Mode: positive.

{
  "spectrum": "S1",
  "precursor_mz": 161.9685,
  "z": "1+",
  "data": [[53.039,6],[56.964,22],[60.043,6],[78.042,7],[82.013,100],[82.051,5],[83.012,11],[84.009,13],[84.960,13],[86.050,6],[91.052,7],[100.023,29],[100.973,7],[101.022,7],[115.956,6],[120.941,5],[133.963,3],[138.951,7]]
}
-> Precursor loses SO3 to 82.013. Low-mass fragments fit 83.012 C4H3O2+. No confident formula. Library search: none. Retention 87 s.

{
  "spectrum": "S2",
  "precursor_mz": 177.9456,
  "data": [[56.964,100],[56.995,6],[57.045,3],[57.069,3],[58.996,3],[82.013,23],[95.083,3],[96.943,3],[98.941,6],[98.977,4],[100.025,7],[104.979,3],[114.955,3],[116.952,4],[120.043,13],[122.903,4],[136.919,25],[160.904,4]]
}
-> Reads as inorganic or metal-containing ion. Retention 91 s.

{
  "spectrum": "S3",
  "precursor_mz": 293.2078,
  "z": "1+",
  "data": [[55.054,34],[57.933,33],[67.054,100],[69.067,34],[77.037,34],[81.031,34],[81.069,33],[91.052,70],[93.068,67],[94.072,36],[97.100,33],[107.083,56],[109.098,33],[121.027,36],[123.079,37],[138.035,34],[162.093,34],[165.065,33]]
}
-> Best ion formula, uncertain: C18H29O3+. Much of the strong signal is not assigned to this ion. Retention 1484 s.

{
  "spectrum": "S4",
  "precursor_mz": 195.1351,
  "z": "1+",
  "data": [[53.038,72,"C4H5+"],[53.063,4],[55.015,9],[55.056,34],[65.038,34,"C5H5+"],[67.052,67],[72.938,34],[77.038,97,"C6H5+"],[79.053,100,"C6H7+"],[79.090,4],[80.056,35],[91.051,36],[96.059,21],[100.075,34],[104.064,21],[105.916,5],[120.040,10],[169.077,21]]
}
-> Best ion formula, uncertain: C12H19O2+. This spectrum alone may not be enough to confirm it. Retention 1515 s.

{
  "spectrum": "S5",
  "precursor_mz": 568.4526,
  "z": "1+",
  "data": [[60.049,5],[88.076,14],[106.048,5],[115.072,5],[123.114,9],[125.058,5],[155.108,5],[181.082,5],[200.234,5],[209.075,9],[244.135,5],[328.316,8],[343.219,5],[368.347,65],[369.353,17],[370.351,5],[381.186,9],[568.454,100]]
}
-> Best ion formula, uncertain: C33H62NO6+. This scan alone may not settle the call. Retention 1820 s.

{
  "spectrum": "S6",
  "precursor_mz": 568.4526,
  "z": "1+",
  "data": [[80.021,4],[81.068,4,"C6H9+"],[111.043,4,"C6H7O2+"],[123.078,6],[123.114,5],[165.050,4],[167.106,4,"C10H15O2+"],[195.099,5,"C11H15O3+"],[255.114,4],[293.132,4],[311.292,14,"C20H39O2+"],[324.129,4],[349.261,4],[368.348,88,"C23H46NO2+"],[369.351,16],[397.182,4],[478.145,4],[568.453,100,"C33H62NO6+ precursor"]]
}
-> Likely formula C33H61NO6 ([M+H]+, ion C33H62NO6+). Likely class: Fatty Acyls. This scan alone may not settle the call. Retention 1848 s.
Ranked candidates for C33H61NO6 [M+H]+: CCCCCCCCCCCCCCCCCC(=O)OCCN1C(C)(C)CC(OC(=O)CCC(=O)O)CC1(C)C (in silico) (20%); none of these (80%)

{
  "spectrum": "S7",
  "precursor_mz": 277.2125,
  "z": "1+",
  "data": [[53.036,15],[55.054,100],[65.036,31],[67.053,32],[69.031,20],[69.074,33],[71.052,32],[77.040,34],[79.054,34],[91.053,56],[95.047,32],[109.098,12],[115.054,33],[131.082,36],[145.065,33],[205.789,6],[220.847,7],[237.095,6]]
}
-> Best ion formula, uncertain: C18H29O2+. Retention 1872 s.

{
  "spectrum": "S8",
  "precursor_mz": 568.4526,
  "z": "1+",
  "data": [[72.056,3],[123.080,7,"C8H11O+"],[123.115,11,"C9H15+"],[178.114,3],[179.144,3],[197.151,3,"C12H21O2+"],[227.197,3],[236.088,3,"C12H14NO4+"],[251.123,4],[265.098,3],[319.183,4],[329.316,3,"C24H41+"],[368.349,57,"C23H46NO2+"],[369.351,18],[404.247,3],[505.019,4],[517.338,3],[568.453,100,"C33H62NO6+ precursor"]]
}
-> Best ion formula, uncertain: C33H62NO6+. Retention 1923 s.

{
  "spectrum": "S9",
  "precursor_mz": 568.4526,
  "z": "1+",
  "data": [[59.060,4],[87.046,4],[88.075,8,"C4H10NO+"],[113.057,4],[123.078,5],[125.057,7],[131.071,4],[165.160,4],[251.120,4],[251.202,4],[259.124,4],[269.249,4],[311.290,8,"C20H39O2+"],[325.120,4],[356.206,4,"C18H30NO6+"],[368.348,52,"C23H46NO2+"],[369.351,13],[568.454,100,"C33H62NO6+ precursor"]]
}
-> Best ion formula, uncertain: C33H62NO6+. Retention 1965 s.

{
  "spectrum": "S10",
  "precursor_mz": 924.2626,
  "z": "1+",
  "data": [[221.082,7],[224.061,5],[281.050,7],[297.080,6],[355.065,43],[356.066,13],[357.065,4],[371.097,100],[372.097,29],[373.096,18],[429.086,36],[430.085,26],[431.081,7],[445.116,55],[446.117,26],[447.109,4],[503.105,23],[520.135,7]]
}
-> Reads as siloxane background ion. This scan alone may not settle the call. Retention 2127 s.

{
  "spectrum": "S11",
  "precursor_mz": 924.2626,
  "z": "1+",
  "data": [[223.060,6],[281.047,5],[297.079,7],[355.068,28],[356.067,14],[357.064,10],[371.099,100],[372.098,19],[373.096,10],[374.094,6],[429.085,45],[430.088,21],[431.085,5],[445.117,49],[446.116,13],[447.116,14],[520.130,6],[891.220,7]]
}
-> Reads as siloxane background ion. This scan alone may not settle the call. Retention 2188 s.

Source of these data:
Organism or sample type: Brachypodium distachyon
MS platform: 6520 Quadrupole Time-of-Flight LC/MS
Study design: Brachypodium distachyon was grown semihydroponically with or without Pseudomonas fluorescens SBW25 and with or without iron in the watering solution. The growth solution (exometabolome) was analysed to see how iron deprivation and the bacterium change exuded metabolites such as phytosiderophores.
Material: plant growth solution
Strain: Bd21 and SBW25
Data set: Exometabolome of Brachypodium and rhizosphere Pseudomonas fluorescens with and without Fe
Keywords: Grass, Pseudomonas, Iron deficiency, Phytosiderophore
